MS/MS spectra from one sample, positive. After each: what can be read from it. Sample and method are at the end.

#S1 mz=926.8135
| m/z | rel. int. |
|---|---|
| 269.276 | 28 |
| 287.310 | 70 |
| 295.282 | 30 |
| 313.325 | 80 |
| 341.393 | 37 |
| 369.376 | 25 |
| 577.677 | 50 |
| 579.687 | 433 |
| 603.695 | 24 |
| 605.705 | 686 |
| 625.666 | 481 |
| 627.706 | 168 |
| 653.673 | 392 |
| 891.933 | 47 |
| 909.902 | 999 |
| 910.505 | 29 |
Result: Best ion formula, uncertain: C59H108NO6+. Observed at 71.2 min.

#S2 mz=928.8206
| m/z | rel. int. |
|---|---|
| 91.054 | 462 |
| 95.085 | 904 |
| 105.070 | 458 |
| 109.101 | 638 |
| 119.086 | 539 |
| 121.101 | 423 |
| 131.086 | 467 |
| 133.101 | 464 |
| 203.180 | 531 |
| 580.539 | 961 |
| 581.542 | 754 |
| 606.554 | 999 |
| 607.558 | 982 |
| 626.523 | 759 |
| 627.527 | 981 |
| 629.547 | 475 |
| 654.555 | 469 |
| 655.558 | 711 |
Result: Ion formula C59H108NO6+; adduct and structure open. The selected precursor is its M+2 isotope peak. Observed at 71.3 min.

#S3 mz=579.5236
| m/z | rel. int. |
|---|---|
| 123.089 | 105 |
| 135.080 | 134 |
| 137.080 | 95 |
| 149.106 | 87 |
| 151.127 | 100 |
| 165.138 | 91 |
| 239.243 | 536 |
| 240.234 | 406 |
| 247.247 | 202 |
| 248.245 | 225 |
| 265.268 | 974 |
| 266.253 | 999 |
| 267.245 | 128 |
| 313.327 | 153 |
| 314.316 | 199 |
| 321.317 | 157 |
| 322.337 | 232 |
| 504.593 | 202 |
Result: Low-mass fragments fit 135.080 C9H11O+. No formula scored well. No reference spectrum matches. Observed at 71.3 min.

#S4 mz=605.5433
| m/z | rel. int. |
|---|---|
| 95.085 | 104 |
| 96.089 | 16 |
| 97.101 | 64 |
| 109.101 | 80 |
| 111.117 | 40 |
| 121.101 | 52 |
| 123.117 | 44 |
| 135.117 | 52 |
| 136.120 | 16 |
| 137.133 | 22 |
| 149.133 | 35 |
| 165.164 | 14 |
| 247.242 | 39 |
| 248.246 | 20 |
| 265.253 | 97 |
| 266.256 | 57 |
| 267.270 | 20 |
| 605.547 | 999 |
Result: Low-mass fragments fit 165.164 C12H21+, 149.133 C11H17+, 137.133 C10H17+, 135.117 C10H15+, 123.117 C9H15+, 121.101 C9H13+, 111.117 C8H15+, 109.101 C8H13+, 97.101 C7H13+, 95.085 C7H11+. No formula scored well. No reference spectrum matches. Observed at 71.3 min.

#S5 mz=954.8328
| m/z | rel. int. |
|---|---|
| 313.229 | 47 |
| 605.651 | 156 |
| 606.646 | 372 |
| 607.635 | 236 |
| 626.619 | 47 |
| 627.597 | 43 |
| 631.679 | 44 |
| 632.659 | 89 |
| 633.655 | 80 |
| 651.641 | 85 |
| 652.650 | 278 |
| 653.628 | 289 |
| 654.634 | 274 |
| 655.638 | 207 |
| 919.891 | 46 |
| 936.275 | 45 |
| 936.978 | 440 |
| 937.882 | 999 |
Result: Best ion formula, uncertain: C61H110NO6+. The selected precursor is its M+2 isotope peak. Observed at 71.4 min.

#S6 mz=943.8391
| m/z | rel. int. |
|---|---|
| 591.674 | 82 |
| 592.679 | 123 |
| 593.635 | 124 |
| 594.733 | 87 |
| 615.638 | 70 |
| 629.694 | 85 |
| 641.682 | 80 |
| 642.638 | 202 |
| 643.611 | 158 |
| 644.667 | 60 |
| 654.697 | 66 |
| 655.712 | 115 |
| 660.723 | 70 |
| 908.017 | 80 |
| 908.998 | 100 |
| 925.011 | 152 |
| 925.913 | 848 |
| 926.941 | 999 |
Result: Ion formula C59H111N2O6+; adduct and structure open. This ion alone may not settle the call. Observed at 71.4 min.

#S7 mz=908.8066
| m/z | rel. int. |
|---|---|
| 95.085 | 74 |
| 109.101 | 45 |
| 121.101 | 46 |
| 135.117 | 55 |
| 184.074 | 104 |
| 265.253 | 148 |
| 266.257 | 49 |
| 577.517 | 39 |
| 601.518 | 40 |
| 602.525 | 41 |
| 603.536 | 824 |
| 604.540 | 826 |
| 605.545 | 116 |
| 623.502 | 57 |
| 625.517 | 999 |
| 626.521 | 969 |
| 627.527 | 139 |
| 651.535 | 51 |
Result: Low-mass fragments fit 135.117 C10H15+, 95.085 C7H11+. No formula scored well. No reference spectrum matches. Observed at 71.4 min.

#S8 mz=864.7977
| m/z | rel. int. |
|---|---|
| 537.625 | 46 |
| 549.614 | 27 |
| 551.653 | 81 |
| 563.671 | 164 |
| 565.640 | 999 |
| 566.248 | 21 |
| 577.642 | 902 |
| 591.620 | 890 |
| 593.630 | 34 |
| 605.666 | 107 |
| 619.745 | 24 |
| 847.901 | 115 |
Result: Best ion formula, uncertain: C54H106NO6+. This scan alone may not settle the call. Observed at 71.5 min.

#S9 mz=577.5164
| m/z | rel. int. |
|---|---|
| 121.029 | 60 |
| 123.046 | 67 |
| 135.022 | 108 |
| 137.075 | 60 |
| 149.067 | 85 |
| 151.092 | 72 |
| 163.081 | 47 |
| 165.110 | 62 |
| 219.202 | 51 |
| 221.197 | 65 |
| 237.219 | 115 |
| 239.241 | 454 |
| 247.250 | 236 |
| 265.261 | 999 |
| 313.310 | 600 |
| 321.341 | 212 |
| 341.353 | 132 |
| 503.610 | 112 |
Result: Ion formula C37H69O4+; adduct and structure open. This scan alone may not settle the call. Observed at 71.5 min.

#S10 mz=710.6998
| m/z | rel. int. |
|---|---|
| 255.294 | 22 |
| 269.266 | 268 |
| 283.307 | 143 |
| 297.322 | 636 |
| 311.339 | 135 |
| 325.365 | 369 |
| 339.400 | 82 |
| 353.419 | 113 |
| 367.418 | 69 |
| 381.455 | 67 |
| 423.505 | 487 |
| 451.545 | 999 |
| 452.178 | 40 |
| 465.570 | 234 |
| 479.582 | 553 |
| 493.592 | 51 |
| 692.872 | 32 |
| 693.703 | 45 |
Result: Best ion formula, uncertain: C45H92NO4+. This scan alone may not settle the call. Some main peaks are unassigned, so the spectrum may be mixed. Observed at 71.5 min.

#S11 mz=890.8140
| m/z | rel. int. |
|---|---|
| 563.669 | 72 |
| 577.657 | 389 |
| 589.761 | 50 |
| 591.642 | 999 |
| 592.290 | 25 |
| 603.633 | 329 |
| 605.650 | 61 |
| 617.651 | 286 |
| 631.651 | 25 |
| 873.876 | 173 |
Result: Best ion formula, uncertain: C56H108NO6+. This scan alone may not settle the call. Observed at 71.5 min.

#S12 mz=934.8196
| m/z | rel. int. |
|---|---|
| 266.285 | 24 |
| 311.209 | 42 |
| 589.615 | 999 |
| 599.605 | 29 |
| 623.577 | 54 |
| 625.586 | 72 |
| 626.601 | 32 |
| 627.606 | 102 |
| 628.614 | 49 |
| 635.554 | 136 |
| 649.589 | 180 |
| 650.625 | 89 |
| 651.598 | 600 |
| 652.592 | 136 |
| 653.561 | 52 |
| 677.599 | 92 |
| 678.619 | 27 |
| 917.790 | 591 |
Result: Best ion formula, uncertain: C61H108NO5+. This scan alone may not settle the call. Observed at 71.5 min.
Annotated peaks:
- 651.598 C44H77NO2+•
- 650.625 C45H80NO+
- 627.606 C43H79O2+
- 623.577 C43H75O2+

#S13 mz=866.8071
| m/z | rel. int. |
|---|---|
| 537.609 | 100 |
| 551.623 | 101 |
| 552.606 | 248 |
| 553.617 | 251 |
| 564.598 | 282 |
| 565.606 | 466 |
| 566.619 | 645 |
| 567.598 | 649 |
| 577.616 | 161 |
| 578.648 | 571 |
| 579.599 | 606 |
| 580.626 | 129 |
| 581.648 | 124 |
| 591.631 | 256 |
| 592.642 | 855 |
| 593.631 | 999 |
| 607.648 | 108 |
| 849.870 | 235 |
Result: Best ion formula, uncertain: C54H106NO6+. The selected precursor is its M+2 isotope peak. Observed at 71.6 min.

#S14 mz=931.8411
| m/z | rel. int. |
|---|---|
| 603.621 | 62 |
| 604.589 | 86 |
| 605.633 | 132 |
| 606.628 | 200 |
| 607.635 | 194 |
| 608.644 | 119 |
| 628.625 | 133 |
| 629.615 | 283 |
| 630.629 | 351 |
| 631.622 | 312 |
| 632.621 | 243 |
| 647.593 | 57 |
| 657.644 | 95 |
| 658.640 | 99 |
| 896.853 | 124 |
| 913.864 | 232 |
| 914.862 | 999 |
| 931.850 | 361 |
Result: Best ion formula, uncertain: C58H111N2O6+. This ion alone may not settle the call. Observed at 71.6 min.

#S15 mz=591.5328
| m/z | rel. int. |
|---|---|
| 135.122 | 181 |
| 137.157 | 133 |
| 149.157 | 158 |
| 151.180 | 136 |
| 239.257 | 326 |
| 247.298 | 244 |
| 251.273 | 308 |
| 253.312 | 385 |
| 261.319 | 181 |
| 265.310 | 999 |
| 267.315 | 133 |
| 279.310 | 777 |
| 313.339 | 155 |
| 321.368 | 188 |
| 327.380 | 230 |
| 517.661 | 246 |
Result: Ion formula C38H71O4+; adduct and structure open. This scan alone may not settle the call. Observed at 71.6 min.

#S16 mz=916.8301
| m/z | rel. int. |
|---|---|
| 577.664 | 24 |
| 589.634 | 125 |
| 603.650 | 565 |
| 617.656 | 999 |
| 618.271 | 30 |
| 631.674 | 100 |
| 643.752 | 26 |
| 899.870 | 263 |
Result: Best ion formula, uncertain: C58H110NO6+. Observed at 71.7 min.

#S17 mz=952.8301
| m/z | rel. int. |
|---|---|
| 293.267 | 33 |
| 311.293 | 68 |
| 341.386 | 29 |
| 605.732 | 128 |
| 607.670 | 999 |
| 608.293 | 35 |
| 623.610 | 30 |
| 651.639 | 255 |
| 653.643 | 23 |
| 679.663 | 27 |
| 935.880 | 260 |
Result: Ion formula C61H110NO6+; adduct and structure open. This scan alone may not settle the call. Observed at 71.7 min.

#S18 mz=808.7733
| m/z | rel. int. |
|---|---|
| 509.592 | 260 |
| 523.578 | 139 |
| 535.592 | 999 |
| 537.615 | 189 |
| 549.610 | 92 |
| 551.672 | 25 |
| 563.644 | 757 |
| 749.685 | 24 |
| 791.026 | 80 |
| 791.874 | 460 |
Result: Best ion formula, uncertain: C51H102NO5+. This scan alone may not settle the call. Observed at 71.7 min.

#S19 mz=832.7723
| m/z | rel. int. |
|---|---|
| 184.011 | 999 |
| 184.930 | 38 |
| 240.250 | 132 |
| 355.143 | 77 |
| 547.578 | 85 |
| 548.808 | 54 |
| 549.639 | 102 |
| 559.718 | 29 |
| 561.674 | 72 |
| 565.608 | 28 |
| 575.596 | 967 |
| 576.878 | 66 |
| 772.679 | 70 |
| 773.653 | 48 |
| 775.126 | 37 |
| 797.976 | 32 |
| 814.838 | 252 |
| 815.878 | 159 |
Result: Best ion formula, uncertain: C53H102NO5+. This scan alone may not settle the call. Observed at 71.7 min.

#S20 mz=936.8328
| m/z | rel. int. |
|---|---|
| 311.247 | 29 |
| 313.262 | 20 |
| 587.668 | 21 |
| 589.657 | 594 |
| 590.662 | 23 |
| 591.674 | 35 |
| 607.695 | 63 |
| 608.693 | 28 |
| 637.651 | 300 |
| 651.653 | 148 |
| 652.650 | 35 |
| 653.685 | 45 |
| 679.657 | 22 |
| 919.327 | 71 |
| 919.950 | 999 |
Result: Best ion formula, uncertain: C61H110NO5+. This scan alone may not settle the call. Observed at 71.7 min.

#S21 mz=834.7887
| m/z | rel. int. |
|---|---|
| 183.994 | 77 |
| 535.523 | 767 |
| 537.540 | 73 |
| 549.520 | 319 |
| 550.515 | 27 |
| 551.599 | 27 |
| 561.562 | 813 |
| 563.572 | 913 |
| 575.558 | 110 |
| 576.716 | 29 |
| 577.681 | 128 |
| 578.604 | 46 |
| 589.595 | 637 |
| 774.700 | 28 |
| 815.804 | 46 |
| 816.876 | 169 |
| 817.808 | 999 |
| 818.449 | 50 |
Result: Best ion formula, uncertain: C53H104NO5+. This scan alone may not settle the call. Observed at 71.7 min.

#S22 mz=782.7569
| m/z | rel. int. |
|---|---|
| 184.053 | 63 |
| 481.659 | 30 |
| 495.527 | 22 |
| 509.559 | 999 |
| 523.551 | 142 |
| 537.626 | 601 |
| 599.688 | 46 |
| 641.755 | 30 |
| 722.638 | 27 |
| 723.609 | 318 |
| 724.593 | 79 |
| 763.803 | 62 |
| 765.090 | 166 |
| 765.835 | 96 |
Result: Best ion formula, uncertain: C49H100NO5+. This scan alone may not settle the call. Some main peaks are unassigned, so the spectrum may be mixed. Observed at 71.7 min.

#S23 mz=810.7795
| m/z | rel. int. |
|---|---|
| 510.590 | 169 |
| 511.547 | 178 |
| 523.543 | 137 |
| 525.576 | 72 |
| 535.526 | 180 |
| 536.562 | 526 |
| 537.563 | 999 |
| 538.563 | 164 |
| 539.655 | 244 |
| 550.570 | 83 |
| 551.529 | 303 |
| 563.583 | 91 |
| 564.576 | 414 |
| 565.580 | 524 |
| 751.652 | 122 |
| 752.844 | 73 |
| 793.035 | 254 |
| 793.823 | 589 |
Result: Best ion formula, uncertain: C51H102NO5+. The selected precursor is its M+2 isotope peak. Observed at 71.8 min.

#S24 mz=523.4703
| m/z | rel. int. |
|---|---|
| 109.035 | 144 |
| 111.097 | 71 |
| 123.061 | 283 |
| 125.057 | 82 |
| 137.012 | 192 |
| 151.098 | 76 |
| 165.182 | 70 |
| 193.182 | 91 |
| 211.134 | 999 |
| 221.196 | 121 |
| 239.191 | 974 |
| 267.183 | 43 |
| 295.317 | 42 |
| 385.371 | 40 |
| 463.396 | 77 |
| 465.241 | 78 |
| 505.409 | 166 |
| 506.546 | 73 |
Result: Ion formula C33H63O4+; adduct and structure open. This scan alone may not settle the call. Observed at 71.8 min.

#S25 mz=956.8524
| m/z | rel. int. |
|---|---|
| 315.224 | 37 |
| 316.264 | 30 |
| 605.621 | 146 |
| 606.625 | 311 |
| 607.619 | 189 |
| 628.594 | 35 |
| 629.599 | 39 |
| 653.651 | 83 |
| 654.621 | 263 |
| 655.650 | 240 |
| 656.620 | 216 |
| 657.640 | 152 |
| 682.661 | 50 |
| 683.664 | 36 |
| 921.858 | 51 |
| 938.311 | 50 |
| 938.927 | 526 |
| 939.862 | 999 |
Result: Best ion formula, uncertain: C61H112NO6+. The selected precursor is its M+2 isotope peak. Observed at 71.8 min.

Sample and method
Organism: Homo sapiens
Instrument: LTQ Orbitrap Velos
Method: lipidomics, positive mode
Treatment: MERS-CoV expressing RFP infection
Material: Calu-3 2B4 cells
Time: 3 hours
Project: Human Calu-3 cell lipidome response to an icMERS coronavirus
